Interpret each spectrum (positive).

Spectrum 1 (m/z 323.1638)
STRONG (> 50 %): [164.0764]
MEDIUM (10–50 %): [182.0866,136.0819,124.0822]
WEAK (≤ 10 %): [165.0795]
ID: Tentative composition C16H23N2O5+. Much of the strong signal is not assigned to this ion. tR 207 s.

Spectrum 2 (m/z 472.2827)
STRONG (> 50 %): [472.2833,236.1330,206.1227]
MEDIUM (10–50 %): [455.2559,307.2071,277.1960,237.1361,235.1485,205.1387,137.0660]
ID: Tentative composition C26H38N3O5+. tR 209 s.
Chance of each structure for C26H37N3O5 [M+H]+: COc1cc(CCC(=O)NCCCN(CCCCN)C(=O)CCc2ccc(O)cc2)ccc1O (in silico): 0.07; COc1cc(CCC(=O)NCCCCNCCCNC(=O)CCc2ccc(O)cc2)ccc1O (in silico): 0.03; other: 0.90
Assigned peaks: 235.1485: C18H19+; 277.1960: C21H25+; 307.2071: C22H27O+; 455.2559: C26H35N2O5+ (NH3 lost); 472.2833: C26H38N3O5+ precursor

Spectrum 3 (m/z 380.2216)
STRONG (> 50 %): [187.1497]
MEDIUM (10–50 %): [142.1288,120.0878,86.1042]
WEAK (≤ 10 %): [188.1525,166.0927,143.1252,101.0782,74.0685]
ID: Likely formula C19H29N3O5 ([M+H]+, ion C19H30N3O5+). tR 210 s.
Chance of each structure for C19H29N3O5 [M+H]+: Thr-Leu-Phe, CC(C)CC(NC(=O)C(N)C(C)O)C(=O)NC(Cc1ccccc1)C(=O)O: 0.12; Thr-Ile-Phe, CCC(C)C(NC(=O)C(N)C(C)O)C(=O)NC(Cc1ccccc1)C(=O)O: 0.11; other: 0.77
Assigned peaks: 187.1497: C14H19+

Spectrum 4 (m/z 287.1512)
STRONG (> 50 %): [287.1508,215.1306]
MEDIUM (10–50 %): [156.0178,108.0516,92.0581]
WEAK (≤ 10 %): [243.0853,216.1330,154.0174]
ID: Tentative formulas, best first: C15H19N4O2+ (score 0.10, explains 48%). tR 212 s.

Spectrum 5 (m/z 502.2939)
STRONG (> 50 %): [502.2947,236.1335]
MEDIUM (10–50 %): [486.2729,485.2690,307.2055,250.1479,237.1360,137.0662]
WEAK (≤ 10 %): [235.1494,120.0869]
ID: Likely formula C27H39N3O6 ([M+H]+, ion C27H40N3O6+). tR 214 s.
Chance of each structure for C27H39N3O6 [M+H]+: COc1cc(CCC(=O)NCCCCNCCCNC(=O)CCc2ccc(O)c(OC)c2)ccc1O (in silico): 0.07; COc1cc(CCC(=O)NCCCCN(CCCN)C(=O)CCc2ccc(O)c(OC)c2)ccc1O (in silico): 0.04; COc1ccc(CCC(=O)NCCCCNCCCNC(=O)CCc2ccc(OC)c(O)c2)cc1O (in silico): 0.03; other: 0.86
Assigned peaks: 235.1494: C18H19+; 485.2690: C27H37N2O6+ (NH3 lost); 502.2947: C27H40N3O6+ precursor

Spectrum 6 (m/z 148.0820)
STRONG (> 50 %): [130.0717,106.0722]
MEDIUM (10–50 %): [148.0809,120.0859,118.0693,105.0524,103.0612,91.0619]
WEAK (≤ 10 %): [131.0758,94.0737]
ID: Losses from the precursor: H2O to 130.0717, C2H2O to 106.0722, CH3NO to 103.0612. tR 215 s.

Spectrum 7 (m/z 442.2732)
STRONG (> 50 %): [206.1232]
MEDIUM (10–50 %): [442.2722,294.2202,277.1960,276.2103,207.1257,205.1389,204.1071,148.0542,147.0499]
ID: Tentative composition C25H36N3O4+. This scan alone may not settle the call. Much of the strong signal is not assigned to this ion. tR 216 s.

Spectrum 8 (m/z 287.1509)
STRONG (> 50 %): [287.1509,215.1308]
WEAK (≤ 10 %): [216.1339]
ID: Tentative formulas, best first: C14H23O6+ (score 0.18, explains 37%); C15H19N4O2+ (score 0.14, explains 45%). tR 217 s.

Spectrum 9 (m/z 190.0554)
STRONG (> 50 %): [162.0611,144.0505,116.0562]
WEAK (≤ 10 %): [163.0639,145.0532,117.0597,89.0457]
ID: Losses from the precursor: CO to 162.0611, CH2O2 to 144.0505. tR 217 s.

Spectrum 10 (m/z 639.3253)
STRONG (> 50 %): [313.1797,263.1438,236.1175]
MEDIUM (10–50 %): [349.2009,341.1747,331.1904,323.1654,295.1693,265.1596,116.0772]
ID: Tentative composition C30H47N4O11+. tR 217 s.
Chance of each structure for C30H46N4O11 [M+H]+: CC(C)CC(NC(=O)C(NCC(=O)C(O)C(O)C(O)CO)C(C)O)C(=O)NC(Cc1ccccc1)C(=O)N1CCCC1C(=O)O (in silico): 0.14; other: 0.86
Assigned peaks: 263.1438: C19H19O+; 265.1596: C19H21O+; 323.1654: C21H23O3+

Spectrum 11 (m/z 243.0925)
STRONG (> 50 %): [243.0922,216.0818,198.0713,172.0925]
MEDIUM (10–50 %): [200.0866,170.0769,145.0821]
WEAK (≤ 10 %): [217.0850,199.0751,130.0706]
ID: Tentative composition C17H11N2+. May be an in-source fragment. Much of the strong signal is not assigned to this ion. tR 225 s.

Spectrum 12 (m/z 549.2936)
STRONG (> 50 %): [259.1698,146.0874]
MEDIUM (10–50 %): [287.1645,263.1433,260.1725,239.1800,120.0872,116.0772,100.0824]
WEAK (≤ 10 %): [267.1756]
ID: Tentative composition C27H41N4O8+. tR 226 s.

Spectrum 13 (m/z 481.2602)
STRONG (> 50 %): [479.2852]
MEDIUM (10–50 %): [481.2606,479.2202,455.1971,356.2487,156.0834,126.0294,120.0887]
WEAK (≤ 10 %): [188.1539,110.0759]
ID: Composition C21H41N2O8S+; not identified further. This scan alone may not settle the call. Much of the strong signal is not assigned to this ion. tR 232 s.

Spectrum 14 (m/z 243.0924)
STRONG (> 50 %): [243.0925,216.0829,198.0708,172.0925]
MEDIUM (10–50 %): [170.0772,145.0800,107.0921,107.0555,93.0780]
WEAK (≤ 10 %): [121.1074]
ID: Tentative composition C17H11N2+. May be an in-source fragment. Much of the strong signal is not assigned to this ion. tR 232 s.

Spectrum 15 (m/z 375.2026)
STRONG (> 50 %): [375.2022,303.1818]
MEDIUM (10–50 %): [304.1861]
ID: Likely formula C16H32O8 ([M+Na]+, ion C16H32NaO8+). This scan alone may not settle the call. tR 233 s.
Chance of each structure for C16H32O8 [M+Na]+: CCCOCCOCCOCCOCCOCCOCCC(=O)O: 0.08; CC(C)OCCOCCOCCOCCOCCOCCC(=O)O: 0.06; other: 0.86

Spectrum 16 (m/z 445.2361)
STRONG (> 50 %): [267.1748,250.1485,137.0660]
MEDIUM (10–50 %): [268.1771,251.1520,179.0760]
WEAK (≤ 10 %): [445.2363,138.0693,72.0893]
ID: Tentatively JBIR-94, COc1cc(CCC(=O)NCCCCNC(=O)CCc2ccc(O)c(OC)c2)ccc1O (C24H32N2O6, [M+H]+). Class: Phenols. tR 238 s.
Chance of each structure for C24H32N2O6 [M+H]+: JBIR-94, COc1cc(CCC(=O)NCCCCNC(=O)CCc2ccc(O)c(OC)c2)ccc1O: 0.67; other: 0.33
Assigned peaks: 267.1748: C19H23O+; 445.2363: C24H33N2O6+ precursor

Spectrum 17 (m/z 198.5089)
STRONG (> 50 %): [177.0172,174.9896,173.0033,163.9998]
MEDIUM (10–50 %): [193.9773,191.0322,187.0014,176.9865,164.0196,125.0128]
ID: Reads as inorganic or metal-containing ion. This scan alone may not settle the call. tR 239 s.

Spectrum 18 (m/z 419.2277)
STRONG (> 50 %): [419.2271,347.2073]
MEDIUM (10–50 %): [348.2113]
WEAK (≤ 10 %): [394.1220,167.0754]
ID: Tentative formulas, best first: C22H29F2N4O2+ (score 0.75, explains 67%). Top candidate: [M+H]+ of C22H28F2N4O2. Under C22H29F2N4O2+: assigned ions: 347.2073 C19H25F2N4+, 167.0754 C4H9F2N4O+. tR 243 s.

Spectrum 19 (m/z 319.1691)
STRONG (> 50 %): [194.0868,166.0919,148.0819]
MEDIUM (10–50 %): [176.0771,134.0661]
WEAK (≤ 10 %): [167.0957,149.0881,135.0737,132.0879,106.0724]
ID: Composition C17H23N2O4+; not identified further. This scan alone may not settle the call. Much of the strong signal is not assigned to this ion. tR 244 s.

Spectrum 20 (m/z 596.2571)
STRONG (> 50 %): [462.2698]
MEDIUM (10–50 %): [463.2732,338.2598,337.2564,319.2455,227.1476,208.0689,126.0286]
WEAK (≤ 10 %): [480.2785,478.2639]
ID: Tentatively 3-Sulfocholyltaurine, CC(CCC(=O)NCCS(=O)(=O)O)C1CCC2C3C(O)CC4CC(OS(=O)(=O)O)CCC4(C)C3CC(O)C12C or a related isomer (C26H45NO10S2, [M+H]+). tR 246 s.
Chance of each structure for C26H45NO10S2 [M+H]+: 3-Sulfocholyltaurine, CC(CCC(=O)NCCS(=O)(=O)O)C1CCC2C3C(O)CC4CC(OS(=O)(=O)O)CCC4(C)C3CC(O)C12C: 0.40; CC(CCC(=O)NCCS(=O)(=O)O)C1CCC2C3C(OS(=O)(=O)O)CC4CC(O)CCC4(C)C3CC(O)C12C: 0.13; CC(CCC(=O)NCCS(=O)(=O)O)C1CCC2C3C(OS(=O)(=O)O)C(O)C4CC(O)CCC4(C)C3CCC12C: 0.06; other: 0.41
Assigned peaks: 227.1476: C13H23OS+

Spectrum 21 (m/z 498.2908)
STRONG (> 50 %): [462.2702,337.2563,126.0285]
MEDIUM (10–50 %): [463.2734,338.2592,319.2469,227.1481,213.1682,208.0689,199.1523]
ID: Tentatively Taurocholic acid, CC(CCC(=O)NCCS(=O)(=O)O)C1CCC2C3C(O)CC4CC(O)CCC4(C)C3CC(O)C12C (C26H45NO7S, [M+H-H2O]+). tR 246 s.
Chance of each structure for C26H45NO7S [M+H-H2O]+: Taurocholic acid, CC(CCC(=O)NCCS(=O)(=O)O)C1CCC2C3C(O)CC4CC(O)CCC4(C)C3CC(O)C12C: 0.62; CC(CCC(=O)NCCS(=O)(=O)O)C1CCC2(O)C3C(O)CC4CC(O)CCC4(C)C3CCC12C: 0.07; CC(CCC(=O)NCCS(=O)(=O)O)C1CCC2C3(O)CCC4CC(O)CCC4(C)C3CC(O)C12C: 0.03; other: 0.28
Assigned peaks: 199.1523: C12H23S+; 213.1682: C13H25S+; 227.1481: C13H23OS+; 462.2702: C26H40NO4S+ (2 H2O lost)

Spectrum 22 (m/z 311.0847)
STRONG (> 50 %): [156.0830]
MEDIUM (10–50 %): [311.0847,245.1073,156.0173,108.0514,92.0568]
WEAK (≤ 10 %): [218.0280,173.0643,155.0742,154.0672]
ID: Likely Sulfadimethoxine, COc1cc(NS(=O)(=O)c2ccc(N)cc2)nc(OC)n1 (C12H14N4O4S, [M+H]+). tR 247 s.
Chance of each structure for C12H14N4O4S [M+H]+: Sulfadimethoxine, COc1cc(NS(=O)(=O)c2ccc(N)cc2)nc(OC)n1: 0.80; Sulfadoxine, COc1ncnc(NS(=O)(=O)c2ccc(N)cc2)c1OC: 0.08; sulphamoprine, COc1cc(OC)nc(NS(=O)(=O)c2ccc(N)cc2)n1: 0.07; other: 0.05
Assigned peaks: 154.0672: C11H8N+; 156.0830: C11H10N+; 173.0643: C8H13O2S+; 218.0280: C11H8NO2S+ (CH7N3O2 lost); 311.0847: C12H15N4O4S+ precursor

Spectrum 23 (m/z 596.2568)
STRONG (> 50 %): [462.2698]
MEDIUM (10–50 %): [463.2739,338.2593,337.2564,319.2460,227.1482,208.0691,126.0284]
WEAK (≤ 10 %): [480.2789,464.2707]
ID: Tentatively 3-Sulfocholyltaurine, CC(CCC(=O)NCCS(=O)(=O)O)C1CCC2C3C(O)CC4CC(OS(=O)(=O)O)CCC4(C)C3CC(O)C12C or a related isomer (C26H45NO10S2, [M+H]+). tR 248 s.
Chance of each structure for C26H45NO10S2 [M+H]+: 3-Sulfocholyltaurine, CC(CCC(=O)NCCS(=O)(=O)O)C1CCC2C3C(O)CC4CC(OS(=O)(=O)O)CCC4(C)C3CC(O)C12C: 0.40; CC(CCC(=O)NCCS(=O)(=O)O)C1CCC2C3C(OS(=O)(=O)O)CC4CC(O)CCC4(C)C3CC(O)C12C: 0.13; CC(CCC(=O)NCCS(=O)(=O)O)C1CCC2C3C(OS(=O)(=O)O)C(O)C4CC(O)CCC4(C)C3CCC12C: 0.06; other: 0.41
Assigned peaks: 227.1482: C13H23OS+

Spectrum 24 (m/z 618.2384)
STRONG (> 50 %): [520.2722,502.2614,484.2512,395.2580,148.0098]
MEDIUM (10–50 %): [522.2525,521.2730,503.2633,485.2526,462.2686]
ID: Tentatively 3-Sulfocholyltaurine, CC(CCC(=O)NCCS(=O)(=O)O)C1CCC2C3C(O)CC4CC(OS(=O)(=O)O)CCC4(C)C3CC(O)C12C or a related isomer (C26H45NO10S2, [M+Na]+). tR 249 s.
Chance of each structure for C26H45NO10S2 [M+Na]+: 3-Sulfocholyltaurine, CC(CCC(=O)NCCS(=O)(=O)O)C1CCC2C3C(O)CC4CC(OS(=O)(=O)O)CCC4(C)C3CC(O)C12C: 0.13; CC(CCC(=O)NCCS(=O)(=O)O)C1CCC2C3C(OS(=O)(=O)O)CC4CC(O)CCC4(C)C3CC(O)C12C: 0.09; CC(CCC(=O)NCCS(=O)(=O)O)C1CCC2C3C(OS(=O)(=O)O)C(O)C4CC(O)CCC4(C)C3CCC12C: 0.07; other: 0.71
Assigned peaks: 520.2722: C26H43NNaO6S+ (H2O4S lost)

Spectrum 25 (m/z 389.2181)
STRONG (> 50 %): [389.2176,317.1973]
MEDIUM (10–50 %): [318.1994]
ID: Likely formula C17H34O8 ([M+Na]+, ion C17H34NaO8+). This scan alone may not settle the call. tR 249 s.
Chance of each structure for C17H34O8 [M+Na]+: CCCCOCCOCCOCCOCCOCCOCCC(=O)O: 0.23; other: 0.77

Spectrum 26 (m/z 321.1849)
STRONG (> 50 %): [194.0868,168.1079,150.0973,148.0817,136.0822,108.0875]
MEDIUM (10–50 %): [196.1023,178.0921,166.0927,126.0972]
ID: Tentative composition C17H25N2O4+. This spectrum alone may not be enough to confirm it. Much of the strong signal is not assigned to this ion. tR 252 s.

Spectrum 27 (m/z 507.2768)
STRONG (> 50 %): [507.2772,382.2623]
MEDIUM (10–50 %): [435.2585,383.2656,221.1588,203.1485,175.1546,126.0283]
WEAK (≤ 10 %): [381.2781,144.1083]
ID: Tentative composition C23H43N2O8S+. tR 252 s.
Assigned peaks: 203.1485: C11H23OS+; 221.1588: C11H25O2S+; 435.2585: C20H39N2O6S+ (C3H4O2 lost); 507.2772: C23H43N2O8S+ precursor

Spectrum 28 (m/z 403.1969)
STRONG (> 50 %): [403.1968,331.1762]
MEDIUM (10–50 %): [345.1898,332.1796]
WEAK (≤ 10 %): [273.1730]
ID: Likely formula C17H32O9 ([M+Na]+, ion C17H32NaO9+). tR 254 s.
Chance of each structure for C17H32O9 [M+Na]+: C=CCOCCOCCOCCOCCOCCOCCOCC(=O)O: 0.21; C=COCCOCCOCCOCCOCCOCCOCCC(=O)O: 0.13; C=CC(=O)OCCOCCOCCOCCOCCOCCOCCO: 0.04; other: 0.62
Assigned peaks: 273.1730: C14H25O5+; 403.1968: C17H32NaO9+ precursor

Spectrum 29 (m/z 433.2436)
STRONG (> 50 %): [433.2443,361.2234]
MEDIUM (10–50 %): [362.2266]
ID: Likely formula C19H38O9 ([M+Na]+, ion C19H38NaO9+). tR 255 s.
Chance of each structure for C19H38O9 [M+Na]+: CCCCOCCOCCOCCOCCOCCOCCOCCC(=O)O: 0.23; other: 0.77

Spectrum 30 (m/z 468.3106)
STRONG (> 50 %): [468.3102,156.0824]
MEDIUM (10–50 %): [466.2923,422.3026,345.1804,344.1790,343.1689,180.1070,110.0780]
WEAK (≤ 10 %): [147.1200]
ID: Tentative composition C24H42N3O6+. This scan alone may not settle the call. tR 256 s.

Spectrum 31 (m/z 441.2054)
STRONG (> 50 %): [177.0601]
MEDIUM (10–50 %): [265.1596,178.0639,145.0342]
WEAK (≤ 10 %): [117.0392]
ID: Composition C24H29N2O6+; not identified further. This scan alone may not settle the call. Much of the strong signal is not assigned to this ion. tR 258 s.

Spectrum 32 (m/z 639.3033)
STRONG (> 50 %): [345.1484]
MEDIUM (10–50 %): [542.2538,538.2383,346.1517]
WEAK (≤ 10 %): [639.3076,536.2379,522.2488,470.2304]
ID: Likely formula C33H42N4O9 ([M+H]+, ion C33H43N4O9+). This scan alone may not settle the call. tR 259 s.
Assigned peaks: 470.2304: C25H32N3O6+; 536.2379: C29H34N3O7+; 538.2383: C32H32N3O5+; 542.2538: C28H36N3O8+ (C5H7NO lost); 639.3076: C33H43N4O9+ precursor

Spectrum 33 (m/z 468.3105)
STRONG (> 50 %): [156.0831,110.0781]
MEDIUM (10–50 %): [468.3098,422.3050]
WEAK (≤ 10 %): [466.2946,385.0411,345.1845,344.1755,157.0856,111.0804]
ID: Likely formula C24H41N3O6 ([M+H]+, ion C24H42N3O6+). This scan alone may not settle the call. tR 261 s.
Assigned peaks: 156.0831: C11H10N+; 422.3050: C23H40N3O4+ (CH2O2 lost); 468.3098: C24H42N3O6+ precursor

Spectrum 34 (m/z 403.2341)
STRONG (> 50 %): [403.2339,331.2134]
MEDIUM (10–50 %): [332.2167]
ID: Likely formula C18H36O8 ([M+Na]+, ion C18H36NaO8+). tR 265 s.
Chance of each structure for C18H36O8 [M+Na]+: CC(O)COC(C)COC(C)COC(C)COC(C)COCCC(=O)O: 0.30; CCC(C)COCCOCCOCCOCCOCCOCCC(=O)O: 0.12; CC(O)COC(C)COC(C)COC(C)COC(C)COC(C)C(=O)O (in silico): 0.03; other: 0.55

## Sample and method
Sample origin: Mus musculus
MS platform: impact
Study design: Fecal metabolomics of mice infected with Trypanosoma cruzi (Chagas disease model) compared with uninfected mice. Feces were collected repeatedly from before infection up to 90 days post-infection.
Latitude and longitude as deposited: 32.84 N, 117.26 W
Time: day 14 post-infection
Treatment: Trypanosoma cruzi infection (CL+Luc)
Material: feces
Infection phase: post
Health: Chagas disease (infected)
Method: LC-MS C18 positive ESI, maXis Impact
Extract: 50% methanol
